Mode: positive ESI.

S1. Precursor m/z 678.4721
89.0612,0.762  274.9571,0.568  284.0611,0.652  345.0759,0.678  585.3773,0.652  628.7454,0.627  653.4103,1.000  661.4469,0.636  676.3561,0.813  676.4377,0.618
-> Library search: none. No formula scored well. Mass differences fit NH3 to 661.4469. Fragments with one fitting formula: 89.0612 C4H9O2+. Eluted at 3.8 min.

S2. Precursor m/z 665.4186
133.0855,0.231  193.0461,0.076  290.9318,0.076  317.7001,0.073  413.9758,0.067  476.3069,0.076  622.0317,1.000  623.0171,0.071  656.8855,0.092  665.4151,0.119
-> Tentative composition C32H61N2O12+. This ion alone may not settle the call. Much of the strong signal is not assigned to this ion. Eluted at 3.7 min.

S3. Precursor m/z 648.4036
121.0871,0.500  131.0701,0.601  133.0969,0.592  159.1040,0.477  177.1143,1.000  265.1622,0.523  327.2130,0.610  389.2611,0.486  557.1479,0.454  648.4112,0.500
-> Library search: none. No formula scored well. Eluted at 3.7 min.

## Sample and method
Species: Homo sapiens
Mass spectrometer: maXis
Preparation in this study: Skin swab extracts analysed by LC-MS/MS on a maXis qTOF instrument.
Run details: material: skin swab extract
Project: skin swabs
Accession: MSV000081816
